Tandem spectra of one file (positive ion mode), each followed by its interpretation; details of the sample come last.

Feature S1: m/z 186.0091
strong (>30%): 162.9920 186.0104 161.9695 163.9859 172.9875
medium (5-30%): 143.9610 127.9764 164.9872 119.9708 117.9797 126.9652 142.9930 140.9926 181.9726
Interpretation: Best ion formula, uncertain: C7H5N3NaS+. Another ion of the same compound would help confirm this. Much of the strong signal is not assigned to this ion. Elutes at 13.8 min.

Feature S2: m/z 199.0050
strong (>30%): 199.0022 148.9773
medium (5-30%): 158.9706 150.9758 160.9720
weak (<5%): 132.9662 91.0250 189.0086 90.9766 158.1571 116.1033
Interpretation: Reads as inorganic or metal-containing ion. Elutes at 13.5 min.

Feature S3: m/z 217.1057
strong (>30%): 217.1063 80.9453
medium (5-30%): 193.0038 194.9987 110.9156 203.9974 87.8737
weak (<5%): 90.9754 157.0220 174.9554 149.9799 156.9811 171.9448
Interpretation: Reads as inorganic or metal-containing ion. A better scan would help confirm this. Elutes at 13.6 min.

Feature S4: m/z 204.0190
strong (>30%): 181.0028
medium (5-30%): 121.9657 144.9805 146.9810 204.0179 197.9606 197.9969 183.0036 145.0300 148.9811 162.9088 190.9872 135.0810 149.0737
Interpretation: Likely iron adduct ion: FeC5H12N2O3+. A better scan would help confirm this. Elutes at 13.5 min.

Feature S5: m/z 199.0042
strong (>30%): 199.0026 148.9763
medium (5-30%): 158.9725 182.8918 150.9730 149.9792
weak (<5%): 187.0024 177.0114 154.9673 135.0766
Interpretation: Reads as inorganic or metal-containing ion. Elutes at 14.0 min.

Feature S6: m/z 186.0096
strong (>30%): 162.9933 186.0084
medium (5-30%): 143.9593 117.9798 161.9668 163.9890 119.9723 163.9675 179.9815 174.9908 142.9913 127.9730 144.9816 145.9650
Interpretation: Best ion formula, uncertain: C7H5N3NaS+. Another ion of the same compound would help confirm this. Much of the strong signal is not assigned to this ion. Elutes at 13.9 min.

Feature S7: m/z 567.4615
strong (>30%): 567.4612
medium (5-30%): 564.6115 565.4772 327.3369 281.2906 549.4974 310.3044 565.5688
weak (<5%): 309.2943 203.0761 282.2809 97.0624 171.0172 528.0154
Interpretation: No annotation. Elutes at 13.6 min.

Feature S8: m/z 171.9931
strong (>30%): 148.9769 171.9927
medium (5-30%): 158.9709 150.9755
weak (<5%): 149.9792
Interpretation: Reads as inorganic or metal-containing ion. Elutes at 13.7 min.

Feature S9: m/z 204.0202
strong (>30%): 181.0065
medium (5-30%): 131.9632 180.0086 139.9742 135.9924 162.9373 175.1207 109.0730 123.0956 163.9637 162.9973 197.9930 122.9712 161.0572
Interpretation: Likely iron adduct ion: FeC5H12N2O3+. A better scan would help confirm this. Elutes at 13.5 min.

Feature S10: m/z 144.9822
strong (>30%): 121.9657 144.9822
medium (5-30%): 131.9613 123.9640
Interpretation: Reads as inorganic or metal-containing ion. Elutes at 13.9 min.

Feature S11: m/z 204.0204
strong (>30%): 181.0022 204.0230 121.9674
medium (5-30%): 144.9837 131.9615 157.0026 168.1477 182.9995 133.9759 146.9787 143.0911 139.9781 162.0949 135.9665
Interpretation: Likely iron adduct ion: FeC5H12N2O3+. Elutes at 13.4 min.

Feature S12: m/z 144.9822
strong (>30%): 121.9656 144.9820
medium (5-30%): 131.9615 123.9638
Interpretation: Reads as inorganic or metal-containing ion. Elutes at 13.5 min.

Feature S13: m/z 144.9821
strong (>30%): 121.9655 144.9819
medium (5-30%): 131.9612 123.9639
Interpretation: Reads as inorganic or metal-containing ion. Elutes at 13.6 min.

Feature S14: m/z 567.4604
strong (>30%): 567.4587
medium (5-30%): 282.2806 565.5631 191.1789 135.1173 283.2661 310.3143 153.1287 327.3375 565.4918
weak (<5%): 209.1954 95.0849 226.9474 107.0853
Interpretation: No confident match or formula. Elutes at 13.6 min.

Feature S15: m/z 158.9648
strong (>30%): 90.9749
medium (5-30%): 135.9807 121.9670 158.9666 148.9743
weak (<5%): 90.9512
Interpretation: Reads as inorganic or metal-containing ion. Elutes at 13.8 min.

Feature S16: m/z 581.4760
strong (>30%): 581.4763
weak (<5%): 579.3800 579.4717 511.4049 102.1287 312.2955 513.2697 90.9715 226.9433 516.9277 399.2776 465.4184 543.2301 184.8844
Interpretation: Unassigned. Elutes at 13.9 min.

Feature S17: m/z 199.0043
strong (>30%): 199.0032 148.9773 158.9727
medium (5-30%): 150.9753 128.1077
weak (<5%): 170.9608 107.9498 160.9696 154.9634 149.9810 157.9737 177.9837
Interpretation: Reads as inorganic or metal-containing ion. Elutes at 13.4 min.

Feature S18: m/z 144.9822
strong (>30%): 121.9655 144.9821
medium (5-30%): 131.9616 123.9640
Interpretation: Reads as inorganic or metal-containing ion. Elutes at 13.9 min.

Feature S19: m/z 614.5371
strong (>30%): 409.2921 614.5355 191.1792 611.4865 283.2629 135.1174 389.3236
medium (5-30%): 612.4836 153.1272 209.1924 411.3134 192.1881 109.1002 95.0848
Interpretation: Unassigned. Elutes at 13.4 min.

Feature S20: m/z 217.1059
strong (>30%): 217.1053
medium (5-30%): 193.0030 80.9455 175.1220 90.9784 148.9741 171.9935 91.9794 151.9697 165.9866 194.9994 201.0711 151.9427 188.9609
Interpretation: Reads as inorganic or metal-containing ion. A better scan would help confirm this. Elutes at 13.6 min.

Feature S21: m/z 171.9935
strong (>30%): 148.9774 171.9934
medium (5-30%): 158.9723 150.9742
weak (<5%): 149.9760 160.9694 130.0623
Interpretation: Reads as inorganic or metal-containing ion. Elutes at 13.7 min.

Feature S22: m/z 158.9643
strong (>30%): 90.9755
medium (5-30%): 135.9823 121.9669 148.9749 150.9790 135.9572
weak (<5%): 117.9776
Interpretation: Reads as inorganic or metal-containing ion. Elutes at 13.8 min.

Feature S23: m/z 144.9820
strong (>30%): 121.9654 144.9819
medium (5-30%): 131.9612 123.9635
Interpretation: Reads as inorganic or metal-containing ion. Elutes at 14.0 min.

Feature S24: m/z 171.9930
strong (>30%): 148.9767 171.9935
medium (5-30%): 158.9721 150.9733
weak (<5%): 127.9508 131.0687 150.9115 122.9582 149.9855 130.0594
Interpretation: Reads as inorganic or metal-containing ion. Elutes at 13.7 min.

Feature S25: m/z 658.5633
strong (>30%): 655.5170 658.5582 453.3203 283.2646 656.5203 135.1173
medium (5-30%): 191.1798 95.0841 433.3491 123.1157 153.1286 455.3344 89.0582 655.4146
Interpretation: Unassigned. Elutes at 13.4 min.

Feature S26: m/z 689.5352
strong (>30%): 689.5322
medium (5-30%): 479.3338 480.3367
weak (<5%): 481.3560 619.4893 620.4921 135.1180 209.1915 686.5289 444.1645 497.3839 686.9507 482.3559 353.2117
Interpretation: Unassigned. Elutes at 13.4 min.

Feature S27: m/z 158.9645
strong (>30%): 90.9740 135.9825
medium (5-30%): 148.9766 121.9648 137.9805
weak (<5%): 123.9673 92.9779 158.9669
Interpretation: Reads as inorganic or metal-containing ion. Elutes at 13.8 min.

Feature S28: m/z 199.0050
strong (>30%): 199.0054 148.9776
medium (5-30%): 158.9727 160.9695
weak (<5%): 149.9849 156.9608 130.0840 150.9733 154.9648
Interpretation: Reads as inorganic or metal-containing ion. Elutes at 13.5 min.

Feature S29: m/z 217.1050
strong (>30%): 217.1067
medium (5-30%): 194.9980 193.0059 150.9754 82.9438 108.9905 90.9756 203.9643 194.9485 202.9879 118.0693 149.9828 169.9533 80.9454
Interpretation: Reads as inorganic or metal-containing ion. A better scan would help confirm this. Elutes at 13.7 min.

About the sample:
Instrument: maXis
This injection: run type: blank
Project: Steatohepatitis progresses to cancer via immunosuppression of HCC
